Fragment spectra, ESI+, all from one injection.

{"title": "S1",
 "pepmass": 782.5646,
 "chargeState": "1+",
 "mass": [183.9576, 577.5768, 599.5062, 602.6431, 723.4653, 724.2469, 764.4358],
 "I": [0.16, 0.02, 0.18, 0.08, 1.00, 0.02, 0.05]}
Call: The ion is C42H82NNaO8P+. This scan alone may not settle the call. Much of the strong signal is not assigned to this ion. tR 4642 s.

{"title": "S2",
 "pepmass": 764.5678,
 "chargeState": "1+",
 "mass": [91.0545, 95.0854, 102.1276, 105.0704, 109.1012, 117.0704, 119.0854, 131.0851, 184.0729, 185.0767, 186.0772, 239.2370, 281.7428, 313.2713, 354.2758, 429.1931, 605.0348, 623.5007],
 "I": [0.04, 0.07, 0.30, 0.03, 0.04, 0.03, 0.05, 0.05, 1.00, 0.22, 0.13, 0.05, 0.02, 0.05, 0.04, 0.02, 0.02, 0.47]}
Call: Low-mass fragments fit 131.0851 C10H11+, 119.0854 C9H11+, 102.1276 C6H16N+, 95.0854 C7H11+. tR 4672 s.

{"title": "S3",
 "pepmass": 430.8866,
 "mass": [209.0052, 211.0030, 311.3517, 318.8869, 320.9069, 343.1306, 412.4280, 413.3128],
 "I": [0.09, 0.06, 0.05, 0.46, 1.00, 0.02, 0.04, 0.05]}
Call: Tentative formulas, best first: C8H9BrNaO12S+, score 0.73. Top candidate: [M+Na]+ of C8H9BrO12S. Under C8H9BrNaO12S+: fragments: 318.8869 C7H5BrNaO6S+, 209.0052 C7H6NaO6+. tR 4628 s.

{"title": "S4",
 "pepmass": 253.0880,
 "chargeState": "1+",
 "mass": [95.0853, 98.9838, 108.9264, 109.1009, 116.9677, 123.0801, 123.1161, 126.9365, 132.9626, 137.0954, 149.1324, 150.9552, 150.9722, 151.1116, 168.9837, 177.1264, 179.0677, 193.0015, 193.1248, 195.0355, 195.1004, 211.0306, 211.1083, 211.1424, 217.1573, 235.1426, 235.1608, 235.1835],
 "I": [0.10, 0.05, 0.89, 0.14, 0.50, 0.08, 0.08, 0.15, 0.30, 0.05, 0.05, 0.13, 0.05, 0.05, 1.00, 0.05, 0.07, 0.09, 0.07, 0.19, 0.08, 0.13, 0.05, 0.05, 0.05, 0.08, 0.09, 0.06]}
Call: Low-mass fragments fit 151.1116 C10H15O+, 123.1161 C9H15+, 109.1009 C8H13+, 95.0853 C7H11+. tR 4628 s.

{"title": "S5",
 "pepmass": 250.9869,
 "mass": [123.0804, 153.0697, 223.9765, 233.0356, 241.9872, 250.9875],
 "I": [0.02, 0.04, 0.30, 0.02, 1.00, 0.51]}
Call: Likely inorganic or metal-containing ion. tR 4613 s.

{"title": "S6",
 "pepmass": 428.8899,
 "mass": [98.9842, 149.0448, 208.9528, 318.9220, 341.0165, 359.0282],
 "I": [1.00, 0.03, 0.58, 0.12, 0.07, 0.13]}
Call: The ion is C9H16Cl6O4P+. tR 4623 s.

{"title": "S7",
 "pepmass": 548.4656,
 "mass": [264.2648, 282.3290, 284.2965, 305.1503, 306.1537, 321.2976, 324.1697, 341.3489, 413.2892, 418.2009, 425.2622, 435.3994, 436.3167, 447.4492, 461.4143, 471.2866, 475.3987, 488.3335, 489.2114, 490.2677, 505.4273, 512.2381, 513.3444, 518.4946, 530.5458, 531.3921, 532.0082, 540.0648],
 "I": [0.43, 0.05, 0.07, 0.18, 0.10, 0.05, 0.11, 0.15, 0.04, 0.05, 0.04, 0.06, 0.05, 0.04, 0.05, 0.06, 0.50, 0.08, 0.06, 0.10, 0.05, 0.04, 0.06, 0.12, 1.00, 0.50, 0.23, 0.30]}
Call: The ion is C34H62NO4+. This scan alone may not settle the call. Much of the strong signal is not assigned to this ion. tR 4675 s.

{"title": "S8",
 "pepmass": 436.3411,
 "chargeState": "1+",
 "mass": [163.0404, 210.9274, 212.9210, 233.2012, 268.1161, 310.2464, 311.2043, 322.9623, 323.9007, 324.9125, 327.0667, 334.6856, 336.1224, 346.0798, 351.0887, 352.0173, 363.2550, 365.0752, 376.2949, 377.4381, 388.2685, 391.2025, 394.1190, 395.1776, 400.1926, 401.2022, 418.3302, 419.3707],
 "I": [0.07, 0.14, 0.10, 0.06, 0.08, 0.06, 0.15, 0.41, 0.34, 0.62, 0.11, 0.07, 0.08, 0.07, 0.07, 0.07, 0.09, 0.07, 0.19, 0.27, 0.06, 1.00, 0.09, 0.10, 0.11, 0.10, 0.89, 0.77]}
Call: Ion formula probably C26H46NO4+. Much of the strong signal is not assigned to this ion. tR 4657 s.

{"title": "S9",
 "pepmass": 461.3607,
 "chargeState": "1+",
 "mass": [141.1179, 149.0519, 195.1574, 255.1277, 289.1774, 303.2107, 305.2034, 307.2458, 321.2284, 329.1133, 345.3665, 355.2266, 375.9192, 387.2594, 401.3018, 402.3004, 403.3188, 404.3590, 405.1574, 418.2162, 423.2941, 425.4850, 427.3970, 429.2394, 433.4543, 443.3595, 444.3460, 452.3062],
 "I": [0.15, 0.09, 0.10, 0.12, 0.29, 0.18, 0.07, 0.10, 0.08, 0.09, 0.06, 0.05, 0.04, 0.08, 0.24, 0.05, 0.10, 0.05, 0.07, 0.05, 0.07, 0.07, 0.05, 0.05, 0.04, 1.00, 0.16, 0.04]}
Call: The ion is C29H49O4+. This scan alone may not settle the call. Much of the strong signal is not assigned to this ion. tR 4638 s.

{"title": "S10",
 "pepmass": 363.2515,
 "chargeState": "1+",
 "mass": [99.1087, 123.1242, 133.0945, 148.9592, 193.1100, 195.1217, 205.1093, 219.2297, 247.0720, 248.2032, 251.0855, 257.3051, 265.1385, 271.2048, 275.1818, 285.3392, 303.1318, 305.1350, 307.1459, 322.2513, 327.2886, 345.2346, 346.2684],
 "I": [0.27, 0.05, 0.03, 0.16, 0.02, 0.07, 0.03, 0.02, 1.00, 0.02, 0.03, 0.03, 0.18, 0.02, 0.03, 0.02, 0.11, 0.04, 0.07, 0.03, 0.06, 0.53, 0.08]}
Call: Ion formula probably C22H35O4+. Much of the strong signal is not assigned to this ion. tR 4613 s.

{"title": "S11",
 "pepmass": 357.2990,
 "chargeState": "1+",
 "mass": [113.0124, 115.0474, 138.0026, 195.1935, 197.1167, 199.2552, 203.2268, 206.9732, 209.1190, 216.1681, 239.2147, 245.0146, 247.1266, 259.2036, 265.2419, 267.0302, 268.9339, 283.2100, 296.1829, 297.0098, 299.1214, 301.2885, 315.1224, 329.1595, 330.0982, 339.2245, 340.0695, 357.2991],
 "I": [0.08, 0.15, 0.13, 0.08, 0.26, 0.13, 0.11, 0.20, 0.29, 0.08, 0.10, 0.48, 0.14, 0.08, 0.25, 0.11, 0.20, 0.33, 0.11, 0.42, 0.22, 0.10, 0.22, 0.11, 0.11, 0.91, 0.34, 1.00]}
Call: Ion formula probably C21H41O4+. This scan alone may not settle the call. Much of the strong signal is not assigned to this ion. tR 4622 s.

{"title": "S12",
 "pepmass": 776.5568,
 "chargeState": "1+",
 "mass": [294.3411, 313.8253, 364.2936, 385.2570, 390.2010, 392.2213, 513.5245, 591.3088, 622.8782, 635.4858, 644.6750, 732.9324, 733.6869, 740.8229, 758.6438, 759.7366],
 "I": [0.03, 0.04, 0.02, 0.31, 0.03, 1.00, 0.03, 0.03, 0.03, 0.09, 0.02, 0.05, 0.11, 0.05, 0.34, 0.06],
 "annotation": ["", "", "", "", "", "C25H30NO3+", "", "", "", "", "", "", "", "", "", ""]}
Call: Likely the lipid PE 40:5 (C45H80NO8P, [M+H-H2O]+). tR 4664 s.

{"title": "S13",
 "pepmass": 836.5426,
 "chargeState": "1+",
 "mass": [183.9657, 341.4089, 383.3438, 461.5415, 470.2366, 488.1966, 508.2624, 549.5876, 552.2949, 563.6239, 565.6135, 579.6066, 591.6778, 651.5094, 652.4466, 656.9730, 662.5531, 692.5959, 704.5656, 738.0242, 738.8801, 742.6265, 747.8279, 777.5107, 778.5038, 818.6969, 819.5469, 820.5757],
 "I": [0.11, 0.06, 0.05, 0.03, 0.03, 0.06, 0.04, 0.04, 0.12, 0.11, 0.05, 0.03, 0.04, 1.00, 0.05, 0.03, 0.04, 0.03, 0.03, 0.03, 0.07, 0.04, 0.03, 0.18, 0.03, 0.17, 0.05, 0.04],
 "annotation": ["", "", "", "", "", "", "", "", "C25H47NO10P+", "", "", "", "", "C39H72O5P+", "", "", "", "", "", "", "", "", "", "", "", "", "", ""]}
Call: C46H79NO10P+; most likely C46H78NO10P as [M+H]+. No structure assigned. Likely class: Glycerophospholipids. This scan alone may not settle the call. tR 4633 s.

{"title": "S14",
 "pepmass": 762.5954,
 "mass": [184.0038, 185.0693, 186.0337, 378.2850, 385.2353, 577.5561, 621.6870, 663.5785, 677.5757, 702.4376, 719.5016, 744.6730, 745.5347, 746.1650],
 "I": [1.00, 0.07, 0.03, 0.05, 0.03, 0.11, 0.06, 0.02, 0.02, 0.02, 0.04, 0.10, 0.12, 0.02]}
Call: Ion formula probably C42H85NO8P+. This scan alone may not settle the call. tR 4656 s.

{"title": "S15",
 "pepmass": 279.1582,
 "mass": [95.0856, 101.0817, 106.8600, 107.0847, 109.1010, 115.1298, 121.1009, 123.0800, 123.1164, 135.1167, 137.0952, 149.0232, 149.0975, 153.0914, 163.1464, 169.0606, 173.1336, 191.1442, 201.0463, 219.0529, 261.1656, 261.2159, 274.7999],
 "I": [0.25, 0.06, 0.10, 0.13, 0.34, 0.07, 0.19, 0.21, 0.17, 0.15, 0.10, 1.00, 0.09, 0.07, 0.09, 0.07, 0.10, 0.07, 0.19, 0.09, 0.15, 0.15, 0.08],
 "annotation": ["C7H11+", "", "", "C8H11+", "C8H13+", "", "C9H13+", "C8H11O+", "C9H15+", "C10H15+", "C9H13O+", "C8H5O3+", "", "C9H13O2+", "", "", "", "", "", "", "", "", ""]}
Call: C16H23O4+; most likely C16H22O4 as [M+H]+. No structure assigned. tR 4640 s.

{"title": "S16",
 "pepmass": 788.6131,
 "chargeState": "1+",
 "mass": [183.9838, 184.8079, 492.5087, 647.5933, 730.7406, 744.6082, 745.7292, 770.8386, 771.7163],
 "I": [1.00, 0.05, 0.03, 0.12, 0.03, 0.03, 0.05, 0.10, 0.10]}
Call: Ion formula probably C44H87NO8P+. tR 4620 s.

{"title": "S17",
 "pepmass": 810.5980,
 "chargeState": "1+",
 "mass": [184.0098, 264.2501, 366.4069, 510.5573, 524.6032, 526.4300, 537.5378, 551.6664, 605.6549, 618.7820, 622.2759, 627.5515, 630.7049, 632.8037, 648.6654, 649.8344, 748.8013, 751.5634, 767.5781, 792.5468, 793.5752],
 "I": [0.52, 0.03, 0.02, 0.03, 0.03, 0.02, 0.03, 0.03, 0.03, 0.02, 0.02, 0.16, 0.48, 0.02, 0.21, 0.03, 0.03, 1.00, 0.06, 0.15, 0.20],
 "annotation": ["", "", "", "", "", "", "", "", "", "", "", "C45H71O+", "", "", "", "", "", "C44H80O7P+", "", "", "C46H82O8P+"]}
Call: Ion formula probably C46H85NO8P+. tR 4623 s.

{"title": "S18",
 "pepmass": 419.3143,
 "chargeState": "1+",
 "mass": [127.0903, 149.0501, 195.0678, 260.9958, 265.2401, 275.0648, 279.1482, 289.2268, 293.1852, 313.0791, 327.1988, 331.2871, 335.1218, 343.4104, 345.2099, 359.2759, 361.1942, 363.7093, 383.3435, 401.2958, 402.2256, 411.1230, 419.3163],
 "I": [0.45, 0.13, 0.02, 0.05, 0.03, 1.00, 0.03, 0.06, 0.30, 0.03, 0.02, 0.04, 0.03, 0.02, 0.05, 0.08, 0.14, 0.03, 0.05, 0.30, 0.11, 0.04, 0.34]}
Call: Ion formula probably C26H43O4+. This scan alone may not settle the call. Much of the strong signal is not assigned to this ion. tR 4665 s.

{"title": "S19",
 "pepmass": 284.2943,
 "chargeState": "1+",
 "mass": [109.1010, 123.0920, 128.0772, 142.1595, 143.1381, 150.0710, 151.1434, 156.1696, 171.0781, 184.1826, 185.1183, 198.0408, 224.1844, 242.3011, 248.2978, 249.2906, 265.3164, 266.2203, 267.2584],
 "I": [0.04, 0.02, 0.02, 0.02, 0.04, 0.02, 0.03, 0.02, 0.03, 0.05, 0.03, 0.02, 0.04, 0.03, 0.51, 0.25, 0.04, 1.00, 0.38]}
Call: Ion formula probably C18H38NO+. tR 4618 s.

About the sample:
Species: Mus musculus
Mass spectrometer: LTQ Orbitrap Velos
Strain: C57BL/6J
Treatment: West Nile virus E218A mutant
Extract: MPLEx chloroform/methanol, lipid phase
Method: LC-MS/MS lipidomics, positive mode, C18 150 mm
Material: brain cortex
Time: 1 days
Data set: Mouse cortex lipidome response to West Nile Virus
